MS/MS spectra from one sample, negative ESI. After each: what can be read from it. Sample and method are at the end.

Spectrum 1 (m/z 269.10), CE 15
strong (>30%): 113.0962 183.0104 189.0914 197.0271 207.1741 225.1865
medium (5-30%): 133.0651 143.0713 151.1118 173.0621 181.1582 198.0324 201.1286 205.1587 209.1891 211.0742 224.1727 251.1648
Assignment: Unknown. Elutes at 621 s.

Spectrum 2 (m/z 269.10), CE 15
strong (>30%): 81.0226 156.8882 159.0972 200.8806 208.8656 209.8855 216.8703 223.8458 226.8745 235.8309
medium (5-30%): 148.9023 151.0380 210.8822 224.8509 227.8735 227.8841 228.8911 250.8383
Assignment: Unassigned. Elutes at 250 s.

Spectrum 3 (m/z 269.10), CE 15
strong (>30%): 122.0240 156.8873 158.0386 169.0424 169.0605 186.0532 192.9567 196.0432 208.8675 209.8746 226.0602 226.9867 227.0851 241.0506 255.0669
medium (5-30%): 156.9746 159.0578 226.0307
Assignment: Unknown. Elutes at 372 s.

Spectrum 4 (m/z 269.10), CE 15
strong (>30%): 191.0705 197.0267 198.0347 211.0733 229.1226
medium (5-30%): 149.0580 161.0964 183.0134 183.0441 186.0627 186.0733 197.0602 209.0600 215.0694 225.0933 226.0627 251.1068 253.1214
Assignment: Unassigned. Elutes at 499 s.

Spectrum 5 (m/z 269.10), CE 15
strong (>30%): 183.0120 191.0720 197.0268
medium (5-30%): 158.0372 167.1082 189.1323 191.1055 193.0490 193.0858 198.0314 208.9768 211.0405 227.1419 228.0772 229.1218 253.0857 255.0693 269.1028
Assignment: Unassigned. Elutes at 539 s.

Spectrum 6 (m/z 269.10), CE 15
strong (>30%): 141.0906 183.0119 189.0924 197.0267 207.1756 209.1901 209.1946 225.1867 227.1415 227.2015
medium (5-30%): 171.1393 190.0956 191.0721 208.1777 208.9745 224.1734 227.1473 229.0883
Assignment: Unknown. Elutes at 655 s.

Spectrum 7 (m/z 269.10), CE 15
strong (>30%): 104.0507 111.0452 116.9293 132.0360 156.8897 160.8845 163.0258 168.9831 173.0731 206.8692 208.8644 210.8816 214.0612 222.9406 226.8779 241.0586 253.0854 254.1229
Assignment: No confident match or formula. Elutes at 309 s.

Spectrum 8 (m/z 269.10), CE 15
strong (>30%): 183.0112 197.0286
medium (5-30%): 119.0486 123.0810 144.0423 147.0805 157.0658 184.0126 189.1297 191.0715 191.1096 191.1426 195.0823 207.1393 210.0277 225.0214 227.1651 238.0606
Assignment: Not annotated. Elutes at 533 s.

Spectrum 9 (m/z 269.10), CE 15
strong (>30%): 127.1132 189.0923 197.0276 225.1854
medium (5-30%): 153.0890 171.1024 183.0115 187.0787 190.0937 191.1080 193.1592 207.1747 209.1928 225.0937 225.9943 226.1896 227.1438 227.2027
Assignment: Unknown. Elutes at 642 s.

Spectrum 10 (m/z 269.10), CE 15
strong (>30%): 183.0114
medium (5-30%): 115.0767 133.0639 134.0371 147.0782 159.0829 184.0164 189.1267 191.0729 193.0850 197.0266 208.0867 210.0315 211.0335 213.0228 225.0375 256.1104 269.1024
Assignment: Not annotated. Elutes at 548 s.

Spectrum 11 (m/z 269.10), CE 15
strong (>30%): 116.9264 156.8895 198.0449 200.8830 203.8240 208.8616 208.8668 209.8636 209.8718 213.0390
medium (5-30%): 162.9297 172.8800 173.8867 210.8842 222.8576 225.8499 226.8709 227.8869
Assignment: Unassigned. Elutes at 194 s.

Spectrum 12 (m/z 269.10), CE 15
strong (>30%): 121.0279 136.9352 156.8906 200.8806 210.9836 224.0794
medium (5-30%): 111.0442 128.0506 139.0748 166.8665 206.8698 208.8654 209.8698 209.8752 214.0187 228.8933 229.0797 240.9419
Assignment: Unassigned. Elutes at 336 s.

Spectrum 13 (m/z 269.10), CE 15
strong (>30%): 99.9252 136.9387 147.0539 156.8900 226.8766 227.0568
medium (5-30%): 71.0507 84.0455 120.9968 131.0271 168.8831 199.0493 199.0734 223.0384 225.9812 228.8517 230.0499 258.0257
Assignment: No annotation. Elutes at 353 s.

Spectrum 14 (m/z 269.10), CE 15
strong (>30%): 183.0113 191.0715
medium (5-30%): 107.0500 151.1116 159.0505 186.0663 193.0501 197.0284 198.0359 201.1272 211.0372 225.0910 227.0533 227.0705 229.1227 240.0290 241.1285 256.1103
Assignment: No confident match or formula. Elutes at 520 s.

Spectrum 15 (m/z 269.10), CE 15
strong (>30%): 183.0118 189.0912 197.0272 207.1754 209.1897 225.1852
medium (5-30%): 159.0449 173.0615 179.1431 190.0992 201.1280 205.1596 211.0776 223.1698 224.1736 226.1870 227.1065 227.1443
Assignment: No confident match or formula. Elutes at 629 s.

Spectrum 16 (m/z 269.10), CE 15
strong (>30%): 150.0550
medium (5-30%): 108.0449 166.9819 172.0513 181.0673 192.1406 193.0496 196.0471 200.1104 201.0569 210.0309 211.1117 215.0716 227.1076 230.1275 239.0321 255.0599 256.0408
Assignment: Unknown. Elutes at 493 s.

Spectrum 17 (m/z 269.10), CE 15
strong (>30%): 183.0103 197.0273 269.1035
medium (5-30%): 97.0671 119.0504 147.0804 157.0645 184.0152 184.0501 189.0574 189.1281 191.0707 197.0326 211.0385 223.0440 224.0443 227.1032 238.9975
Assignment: Unassigned. Elutes at 560 s.

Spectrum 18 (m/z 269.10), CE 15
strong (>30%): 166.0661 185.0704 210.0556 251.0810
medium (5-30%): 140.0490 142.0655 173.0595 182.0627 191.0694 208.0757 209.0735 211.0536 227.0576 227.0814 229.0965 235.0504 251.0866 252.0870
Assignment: Unassigned. Elutes at 474 s.

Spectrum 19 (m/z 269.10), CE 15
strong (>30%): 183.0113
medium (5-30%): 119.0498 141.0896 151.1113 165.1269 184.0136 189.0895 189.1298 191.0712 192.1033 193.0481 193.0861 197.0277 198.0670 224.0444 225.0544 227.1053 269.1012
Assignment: No annotation. Elutes at 552 s.

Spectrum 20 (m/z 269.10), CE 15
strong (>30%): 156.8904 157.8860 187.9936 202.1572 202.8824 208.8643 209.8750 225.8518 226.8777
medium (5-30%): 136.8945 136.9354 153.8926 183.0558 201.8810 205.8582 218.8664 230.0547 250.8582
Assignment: No annotation. Elutes at 248 s.

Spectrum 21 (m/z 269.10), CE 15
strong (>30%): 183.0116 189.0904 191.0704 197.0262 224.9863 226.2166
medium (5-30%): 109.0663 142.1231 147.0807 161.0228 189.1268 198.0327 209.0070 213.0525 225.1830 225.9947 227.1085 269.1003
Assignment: Not annotated. Elutes at 571 s.

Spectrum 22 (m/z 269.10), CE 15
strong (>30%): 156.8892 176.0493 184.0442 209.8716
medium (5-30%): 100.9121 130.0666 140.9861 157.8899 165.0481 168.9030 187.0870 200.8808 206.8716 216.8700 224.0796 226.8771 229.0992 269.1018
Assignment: Unassigned. Elutes at 323 s.

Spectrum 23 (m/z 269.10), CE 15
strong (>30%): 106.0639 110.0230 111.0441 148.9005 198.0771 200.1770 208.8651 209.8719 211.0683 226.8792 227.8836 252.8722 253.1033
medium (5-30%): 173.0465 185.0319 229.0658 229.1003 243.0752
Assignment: Unknown. Elutes at 76 s.

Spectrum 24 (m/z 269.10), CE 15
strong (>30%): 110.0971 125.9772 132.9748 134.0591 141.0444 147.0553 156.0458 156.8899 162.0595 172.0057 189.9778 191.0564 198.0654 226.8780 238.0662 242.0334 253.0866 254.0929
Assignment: Unknown. Elutes at 380 s.

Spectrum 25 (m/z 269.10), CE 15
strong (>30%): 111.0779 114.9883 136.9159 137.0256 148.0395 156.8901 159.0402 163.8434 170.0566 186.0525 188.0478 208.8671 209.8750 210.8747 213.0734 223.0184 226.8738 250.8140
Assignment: Not annotated. Elutes at 303 s.

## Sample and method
Acquired on: Waters SYNAPT G2-S
